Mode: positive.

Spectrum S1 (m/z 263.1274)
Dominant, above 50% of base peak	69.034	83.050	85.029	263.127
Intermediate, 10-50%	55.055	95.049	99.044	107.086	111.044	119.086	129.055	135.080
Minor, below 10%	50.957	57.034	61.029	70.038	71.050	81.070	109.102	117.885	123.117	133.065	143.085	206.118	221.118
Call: Formula candidates: C15H19O4+ 0.88. Under C15H19O4+: fragment formulas: 221.118 C13H17O3+, 135.080 C9H11O+, 133.065 C9H9O+, 129.055 C6H9O3+, 119.086 C9H11+, 111.044 C6H7O2+, 109.102 C8H13+, 107.086 C8H11+, 99.044 C5H7O2+, 95.049 C6H7O+, 85.029 C4H5O2+, 83.050 C5H7O+, 81.070 C6H9+, 71.050 C4H7O+, 69.034 C4H5O+, 61.029 C2H5O2+, 57.034 C3H5O+, 55.055 C4H7+. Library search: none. Observed at 2.7 min.

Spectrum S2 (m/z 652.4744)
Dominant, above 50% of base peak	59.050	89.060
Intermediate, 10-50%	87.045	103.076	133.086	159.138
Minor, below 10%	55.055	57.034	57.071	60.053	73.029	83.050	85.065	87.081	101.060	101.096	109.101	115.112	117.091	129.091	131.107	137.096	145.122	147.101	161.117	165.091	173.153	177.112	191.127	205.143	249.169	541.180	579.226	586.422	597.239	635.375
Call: Fragments with one fitting formula: 133.086 C6H13O3+, 115.112 C7H15O+, 103.076 C5H11O2+, 101.060 C5H9O2+, 89.060 C4H9O2+, 87.081 C5H11O+, 87.045 C4H7O2+, 73.029 C3H5O2+. No formula scored well. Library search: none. Observed at 2.8 min.

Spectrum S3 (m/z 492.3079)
Dominant, above 50% of base peak	104.107 [C5H14NO+]	184.073 [C5H15NO4P+]
Intermediate, 10-50%	60.081 [C3H10N+]	86.097 [C5H12N+]	125.000 [C2H6O4P+]	492.308 [precursor]
Minor, below 10%	53.919	58.066	59.045	59.050	59.061	67.055	67.983	79.038	81.070	85.029	85.102	92.022	100.112	116.968	146.982	149.023 [C8H5O3+]	152.912	153.128	180.804	185.076	195.036	205.934	218.100	401.432	432.218	474.297
Call: Tentatively the lipid LPC 16:2 (C24H46NO7P, [M+H]+). Observed at 2.8 min.

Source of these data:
Species: Homo sapiens
Instrument: Q-Exactive MS
Study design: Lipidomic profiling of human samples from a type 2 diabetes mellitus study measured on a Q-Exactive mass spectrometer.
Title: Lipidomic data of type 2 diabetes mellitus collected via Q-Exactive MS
